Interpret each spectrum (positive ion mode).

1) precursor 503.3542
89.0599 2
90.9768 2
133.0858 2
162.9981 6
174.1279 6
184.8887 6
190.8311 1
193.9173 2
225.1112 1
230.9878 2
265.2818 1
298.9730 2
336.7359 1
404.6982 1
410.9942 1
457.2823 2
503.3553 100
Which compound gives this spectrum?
Ion formula probably C25H52NaO8+. Another ion of the same compound would help confirm this. Elutes at 10.6 min.

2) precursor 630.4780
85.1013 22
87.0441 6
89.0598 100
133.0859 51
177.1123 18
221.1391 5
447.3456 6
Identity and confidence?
[M+NH4]+ of C31H64O11; a weak lead is CCCCCCCCCCCOCCOCCOCCOCCOCCOCCOCCOCCOCCOCCO or something close to it. Likely class: Organooxygen compounds. Elutes at 10.5 min.
Ranked candidates for C31H64O11 [M+NH4]+: CCCCCCCCCCCOCCOCCOCCOCCOCCOCCOCCOCCOCCOCCO: 0.58; something else: 0.42
Peak formulas, by exact mass: 85.1013: C6H13+; 87.0441: C4H7O2+; 89.0598: C4H9O2+; 133.0859: C6H13O3+; 177.1123: C8H17O4+; 221.1391: C10H21O5+

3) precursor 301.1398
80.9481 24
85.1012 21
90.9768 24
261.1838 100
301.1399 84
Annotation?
Composition C16H22NaO4+; not identified further. A better scan would help confirm this. Elutes at 10.6 min.

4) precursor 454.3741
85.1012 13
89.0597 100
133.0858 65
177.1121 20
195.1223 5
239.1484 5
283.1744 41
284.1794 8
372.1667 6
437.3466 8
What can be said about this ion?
[M+NH4]+ of C23H48O7; a weak lead is CCCCCCCCCCCOCCOCCOCCOCCOCCOCCO or something close to it. Elutes at 10.6 min.
Ranked candidates for C23H48O7 [M+NH4]+: CCCCCCCCCCCOCCOCCOCCOCCOCCOCCO: 0.65; something else: 0.35
Peak formulas, by exact mass: 85.1012: C6H13+; 89.0597: C4H9O2+; 133.0858: C6H13O3+; 177.1121: C8H17O4+; 195.1223: C8H19O5+; 239.1484: C10H23O6+; 283.1744: C12H27O7+; 437.3466: C23H49O7+ (NH3 lost)

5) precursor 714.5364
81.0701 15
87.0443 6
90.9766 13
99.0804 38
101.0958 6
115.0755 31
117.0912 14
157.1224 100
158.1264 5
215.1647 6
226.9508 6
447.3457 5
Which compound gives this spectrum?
Ion formula probably C36H76NO12+. Elutes at 10.6 min.
Ranked candidates for C36H72O12 [M+NH4]+: C=CCOCC(C)OCC(C)OCC(C)OCC(C)OCC(C)OCC(C)OCC(C)OCC(C)OCC(C)OCC(C)OCC(C)O (in silico): 0.17; something else: 0.83
Peak formulas, by exact mass: 81.0701: C6H9+; 87.0443: C4H7O2+; 99.0804: C6H11O+; 101.0958: C6H13O+; 115.0755: C6H11O2+; 117.0912: C6H13O2+; 157.1224: C9H17O2+; 215.1647: C12H23O3+

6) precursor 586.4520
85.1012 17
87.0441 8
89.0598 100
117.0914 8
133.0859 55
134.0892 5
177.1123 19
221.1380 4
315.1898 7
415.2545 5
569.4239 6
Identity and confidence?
[M+NH4]+ of C29H60O10; probably CCCCCCCCCCCOCCOCCOCCOCCOCCOCCOCCOCCOCCO or a near isomer. Elutes at 10.6 min.
Ranked candidates for C29H60O10 [M+NH4]+: CCCCCCCCCCCOCCOCCOCCOCCOCCOCCOCCOCCOCCO: 0.70; something else: 0.30
Peak formulas, by exact mass: 85.1012: C6H13+; 87.0441: C4H7O2+; 89.0598: C4H9O2+; 117.0914: C6H13O2+; 133.0859: C6H13O3+; 177.1123: C8H17O4+; 221.1380: C10H21O5+; 415.2545: C18H39O10+; 569.4239: C29H61O10+ (NH3 lost)

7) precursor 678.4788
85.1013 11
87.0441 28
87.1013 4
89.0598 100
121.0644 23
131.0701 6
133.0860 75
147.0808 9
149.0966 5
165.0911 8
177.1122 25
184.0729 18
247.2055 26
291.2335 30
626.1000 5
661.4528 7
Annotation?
[M+NH4]+ of C35H64O11; a weak lead is CCCCCCCCCc1ccc(OCCOCCOCCOCCOCCOCCOCCOCCOCCOCCO)cc1 or something close to it. Elutes at 10.6 min.
Ranked candidates for C35H64O11 [M+NH4]+: CCCCCCCCCc1ccc(OCCOCCOCCOCCOCCOCCOCCOCCOCCOCCO)cc1: 0.17; CCCCCCC(C)(C)c1ccc(OCCOCCOCCOCCOCCOCCOCCOCCOCCOCCO)cc1: 0.14; CC(C)CC(C)CC(C)c1ccc(OCCOCCOCCOCCOCCOCCOCCOCCOCCOCCO)cc1: 0.06; something else: 0.63
Peak formulas, by exact mass: 85.1013: C6H13+; 87.0441: C4H7O2+; 89.0598: C4H9O2+; 121.0644: C8H9O+; 131.0701: C6H11O3+; 133.0860: C6H13O3+; 147.0808: C10H11O+; 149.0966: C10H13O+; 165.0911: C10H13O2+; 177.1122: C8H17O4+; 247.2055: C17H27O+; 291.2335: C19H31O2+; 661.4528: C35H65O11+ (NH3 lost)

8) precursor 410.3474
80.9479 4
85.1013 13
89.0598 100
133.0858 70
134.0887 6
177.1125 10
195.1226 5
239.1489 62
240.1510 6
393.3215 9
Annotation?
[M+NH4]+ of C21H44O6; a weak lead is 2-[2-[2-[2-(2-undecoxyethoxy)ethoxy]ethoxy]ethoxy]ethanol, CCCCCCCCCCCOCCOCCOCCOCCOCCO or something close to it. Elutes at 10.6 min.
Ranked candidates for C21H44O6 [M+NH4]+: 2-[2-[2-[2-(2-undecoxyethoxy)ethoxy]ethoxy]ethoxy]ethanol, CCCCCCCCCCCOCCOCCOCCOCCOCCO: 0.66; CC(C)CCCCCCCCOCCOCCOCCOCCOCCO: 0.05; something else: 0.29
Peak formulas, by exact mass: 85.1013: C6H13+; 195.1226: C8H19O5+; 239.1489: C10H23O6+; 393.3215: C21H45O6+ (NH3 lost)

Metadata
Instrument: Q Exactive
Sample metadata: method: positive mode; run type: blank
Study: Marine DOM Hawaii K-Bay Survey
Tags: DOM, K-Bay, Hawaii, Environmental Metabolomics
